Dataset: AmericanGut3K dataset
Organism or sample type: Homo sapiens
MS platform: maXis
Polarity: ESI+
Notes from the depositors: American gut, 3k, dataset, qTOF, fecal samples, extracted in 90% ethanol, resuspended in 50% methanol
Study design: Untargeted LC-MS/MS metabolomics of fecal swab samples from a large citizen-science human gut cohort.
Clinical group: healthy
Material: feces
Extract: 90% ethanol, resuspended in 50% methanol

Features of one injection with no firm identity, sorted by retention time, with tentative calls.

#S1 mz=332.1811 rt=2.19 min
86.0972  27 C5H12N+, 87.1034  6, 100.0185  8, 102.0514  7, 111.0634  7, 120.0667  6 C4H10NO3+, 127.0830  17, 128.0671  7, 130.0646  7 C9H8N+, 132.1019  52 C6H14NO2+, 136.0493  9 C6H6N3O+ loss of C8H20O5, 140.1439  9 C9H18N+ loss of C5H8N2O6, 142.0889  16, 150.9409  7, 169.0971  10 C8H13N2O2+ loss of C6H13NO4, 173.0923  9 C7H13N2O3+ loss of C7H13NO3, 183.0720  6, 185.1623  24, 187.1073  100 C8H15N2O3+ loss of C6H11NO3, 201.0884  17 C8H13N2O4+ loss of C6H13NO2, 213.1575  20 C11H21N2O2+ loss of C3H5NO4, 214.1204  12, 215.1019  92 C9H15N2O4+ loss of C5H11NO2, 216.1053  6, 219.1364  9, 243.1304  7, 252.1432  10 C10H22NO6+ loss of C4H4N2, 256.9965  7, 259.0087  7, 259.1130  11, 286.1841  8, 289.0632  10, 313.1250  6, 314.1498  9, 327.0854  8, 332.1788  10 precursor
C14H26N3O6+; most likely C14H25N3O6 as [M+H]+. No structure assigned. A better scan would help confirm this. (p = 0.73)

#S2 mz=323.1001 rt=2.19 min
98.1025  3, 113.0462  3, 120.0819  10 C8H10N+, 129.0992  4, 148.0656  4, 153.0179  3, 163.0283  6, 170.0784  4, 171.1392  5, 177.0995  13, 177.1460  4, 181.0455  7, 187.0332  4, 189.0447  11, 194.0714  5, 201.0451  3, 205.1060  8, 207.0495  6, 207.1124  9, 217.9090  4, 219.1286  6, 225.0637  6 C13H9N2O2+ loss of C5H6O2, 233.0699  7 C15H9N2O+ loss of C3H6O3, 245.0624  4, 251.0806  18 C15H11N2O2+ loss of C3H4O2, 252.0947  6, 253.0888  3, 259.8918  4, 264.1010  4, 275.0728  4, 277.0951  100 C17H13N2O2+ loss of CH2O2, 278.0925  7, 278.1470  4, 295.1012  10, 306.1423  5, 313.0109  3
Ion formula probably C18H15N2O4+. A better scan would help confirm this. (p = 0.79)

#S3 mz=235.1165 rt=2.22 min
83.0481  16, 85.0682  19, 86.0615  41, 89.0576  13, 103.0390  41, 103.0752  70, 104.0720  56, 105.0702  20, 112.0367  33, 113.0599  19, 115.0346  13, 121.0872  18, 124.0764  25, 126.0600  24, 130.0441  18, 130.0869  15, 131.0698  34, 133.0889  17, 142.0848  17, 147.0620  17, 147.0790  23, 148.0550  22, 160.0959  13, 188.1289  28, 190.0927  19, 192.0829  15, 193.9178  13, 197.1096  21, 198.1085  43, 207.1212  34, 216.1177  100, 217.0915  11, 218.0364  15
Losses from the precursor: CO to 207.1212, C5H8O4 to 103.0752, C6H10O4 to 89.0576. Small ions: 105.0702 C8H9+, 104.0720 C4H10NO2+, 86.0615 C4H8NO+. No formula scored well. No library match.

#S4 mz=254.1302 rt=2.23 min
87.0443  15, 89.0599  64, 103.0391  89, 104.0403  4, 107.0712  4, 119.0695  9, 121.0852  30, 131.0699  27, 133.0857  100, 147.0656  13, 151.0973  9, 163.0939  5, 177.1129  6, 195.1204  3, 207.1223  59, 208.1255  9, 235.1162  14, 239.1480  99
Reads as magnesium adduct ion (MgC8H21N3O3Na+). (p = 0.52)

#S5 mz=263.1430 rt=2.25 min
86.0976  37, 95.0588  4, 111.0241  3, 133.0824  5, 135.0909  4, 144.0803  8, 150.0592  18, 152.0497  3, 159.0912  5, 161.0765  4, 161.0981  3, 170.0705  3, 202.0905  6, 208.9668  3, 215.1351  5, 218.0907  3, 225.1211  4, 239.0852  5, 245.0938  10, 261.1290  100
Ion formula probably C11H23N2O3S+. A better scan would help confirm this.

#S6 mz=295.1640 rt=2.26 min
86.0968  100 C5H12N+, 101.0628  7, 120.0822  35 C8H10N+ loss of C7H13NO4, 123.0450  4 C7H7O2+ loss of C8H16N2O2, 129.0538  6 C6H9O3+ loss of C9H14N2O, 133.0856  3, 136.0751  11 C8H10NO+ loss of C7H13NO3, 143.0972  6, 148.0731  4, 150.0553  5 C8H8NO2+ loss of C7H15NO2, 165.0533  10 C9H9O3+ loss of C6H14N2O, 166.0926  5, 172.1268  4, 173.1326  4 C13H17+ loss of C2H6N2O4, 176.0720  3, 177.1013  13 C10H13N2O+ loss of C5H10O3, 181.9198  4, 182.0829  7, 183.0786  5 C13H11O+ loss of C2H12N2O3, 200.0814  4, 204.0991  5, 205.0940  7, 223.1069  5 C11H15N2O3+ loss of C4H8O, 224.1307  4, 235.1304  5 C14H19O3+ loss of CH4N2O, 244.1152  4, 249.1202  6 C13H17N2O3+ loss of C2H6O, 251.0973  5, 252.1310  5, 267.9890  4, 277.1175  33, 278.1531  4, 279.1199  4, 279.1390  6, 285.1402  5, 295.1674  57 precursor
Tentatively Ile-Tyr, CCC(C)C(N)C(=O)NC(Cc1ccc(O)cc1)C(=O)O or a related isomer (C15H22N2O4, [M+H]+). Class: Carboxylic acids and derivatives. (p = 0.56).
Chance of each structure for C15H22N2O4 [M+H]+: 15% Ile-Tyr, CCC(C)C(N)C(=O)NC(Cc1ccc(O)cc1)C(=O)O; 15% H-Leu-Tyr-OH, CC(C)CC(N)C(=O)NC(Cc1ccc(O)cc1)C(=O)O; 70% other

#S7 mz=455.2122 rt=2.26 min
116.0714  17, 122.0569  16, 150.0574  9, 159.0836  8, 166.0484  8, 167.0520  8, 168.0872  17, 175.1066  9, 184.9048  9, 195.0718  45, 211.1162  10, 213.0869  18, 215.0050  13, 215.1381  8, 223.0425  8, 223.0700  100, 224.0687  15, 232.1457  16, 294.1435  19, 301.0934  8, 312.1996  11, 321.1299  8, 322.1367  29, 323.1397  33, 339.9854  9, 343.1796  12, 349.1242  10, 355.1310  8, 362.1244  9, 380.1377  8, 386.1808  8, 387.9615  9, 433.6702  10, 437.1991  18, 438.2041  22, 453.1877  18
Losses from the precursor: H2O to 437.1991. Small ions: 116.0714 C5H10NO2+. Tentative formulas, best first: C20H31N4O8+ (score 0.16, explains 86%). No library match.

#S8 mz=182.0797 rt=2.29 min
136.0748  22 C8H10NO+ loss of CH2O2, 137.0812  10, 159.9704  11, 164.0703  100 C9H10NO2+ loss of H2O
C9H12NO3+; most likely C9H11NO3 as [M+H]+. No structure assigned. A better scan would help confirm this. (p = 0.84)

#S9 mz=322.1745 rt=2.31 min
120.0816  3, 124.0744  6 C7H10NO+ loss of C9H14N2O3, 136.0749  17 C8H10NO+ loss of C8H14N2O3, 138.0876  4, 164.0695  61 C9H10NO2+ loss of C7H14N2O2, 165.0710  9, 181.0947  7, 182.0805  100 C9H12NO3+ loss of C7H12N2O, 183.0836  8, 245.1295  4 C14H17N2O2+ loss of C2H7NO2, 303.1401  22, 304.1409  4, 320.1466  5, 320.1668  4
Ion formula probably C16H24N3O4+. (p = 0.79)

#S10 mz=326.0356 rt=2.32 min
116.0741  19, 163.0150  11, 164.0684  28, 182.0786  21, 183.0490  11, 183.0800  10, 183.1512  13, 188.0130  9 C5H6N3O3S+ loss of C6H6N2S, 193.9898  10, 213.1200  14, 220.0319  13, 228.1347  11, 232.0291  29 C9H6N5OS+ loss of C2H6O2S, 233.0378  43, 234.0591  9, 241.0387  10 C8H9N4O3S+ loss of C3H3NS, 246.0449  38, 251.9998  35 C8H6N5OS2+ loss of C3H6O2, 252.9924  9, 260.0257  23, 261.0316  59, 262.1535  9, 263.0049  15 C10H7N4OS2+ loss of CH5NO2, 263.1229  8, 263.9989  45 C9H6N5OS2+ (piece *c1sc2nc3nc(N)[nH]c(=O)c3nc2c1SC), 275.1440  9, 279.0285  27, 279.9939  45 C9H6N5O2S2+ loss of C2H6O, 280.9929  10, 295.0197  10, 308.0292  81 C11H10N5O2S2+ loss of H2O, 309.0366  9, 309.0535  9, 324.1870  14, 324.2375  8, 326.0364  100 precursor
Likely Urothion, CSc1c(C(O)CO)sc2nc3nc(N)[nH]c(=O)c3nc12 (C11H11N5O3S2, [M+H]+). (p = 0.73).
Chance of each structure for C11H11N5O3S2 [M+H]+: 73% Urothion, CSc1c(C(O)CO)sc2nc3nc(N)[nH]c(=O)c3nc12; 27% other

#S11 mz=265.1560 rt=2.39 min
120.0799  100 C8H10N+ loss of C6H11NO3, 121.0856  11, 265.1532  20 precursor
[M+H]+ of C14H20N2O3; probably Phenylalanylvaline, CC(C)C(NC(=O)C(N)Cc1ccccc1)C(=O)O or a near isomer. Class: Carboxylic acids and derivatives. (p = 0.79).
Chance of each structure for C14H20N2O3 [M+H]+: 79% Phenylalanylvaline, CC(C)C(NC(=O)C(N)Cc1ccccc1)C(=O)O; 21% other

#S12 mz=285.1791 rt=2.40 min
89.0605  100, 90.0643  11, 107.0695  6 C4H11O3+ loss of C10H14N2O, 133.0853  60, 134.0883  15, 135.0891  4, 177.1113  24, 178.1149  13, 179.1139  3, 195.1226  6, 196.1230  3, 239.1501  5, 240.1513  5, 283.1751  35, 285.1777  4
Ion formula probably C14H25N2O4+. Another ion of the same compound would help confirm this. (p = 0.58)

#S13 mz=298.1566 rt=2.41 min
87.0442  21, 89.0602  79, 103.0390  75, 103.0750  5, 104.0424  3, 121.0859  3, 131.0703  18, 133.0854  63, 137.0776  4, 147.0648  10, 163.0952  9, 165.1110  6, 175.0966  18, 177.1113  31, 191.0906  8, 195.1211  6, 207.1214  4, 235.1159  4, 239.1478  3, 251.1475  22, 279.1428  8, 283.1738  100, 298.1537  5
Small ions: 89.0602 C4H9O2+, 87.0442 C4H7O2+. No formula scored well. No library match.

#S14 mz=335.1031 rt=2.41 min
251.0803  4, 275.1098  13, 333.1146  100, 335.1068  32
Ion formula probably C14H20N2NaO4S+. Another ion of the same compound would help confirm this. Much of the strong signal is not assigned to this ion.

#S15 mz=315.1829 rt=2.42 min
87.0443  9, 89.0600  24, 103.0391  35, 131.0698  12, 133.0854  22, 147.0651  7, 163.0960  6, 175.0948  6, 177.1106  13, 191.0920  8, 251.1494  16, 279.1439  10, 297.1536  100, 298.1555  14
Reads as magnesium adduct ion (MgC15H31O3S+). (p = 0.50)

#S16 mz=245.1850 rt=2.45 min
86.0971  100 C5H12N+ loss of C7H13NO3, 87.0982  4, 132.0995  8, 245.1849  46 precursor
Tentatively H-Leu-Ile-OH, CCC(C)C(NC(=O)C(N)CC(C)C)C(=O)O or a related isomer (C12H24N2O3, [M+H]+). Class: Carboxylic acids and derivatives. (p = 0.52).
Chance of each structure for C12H24N2O3 [M+H]+: 6% Isoleucylisoleucine, CCC(C)C(N)C(=O)NC(C(=O)O)C(C)CC; 5% Leucylleucine, CC(C)CC(N)C(=O)NC(CC(C)C)C(=O)O; 5% H-Leu-Ile-OH, CCC(C)C(NC(=O)C(N)CC(C)C)C(=O)O; 4% H-Ile-Leu-OH, CCC(C)C(N)C(=O)NC(CC(C)C)C(=O)O; 80% other
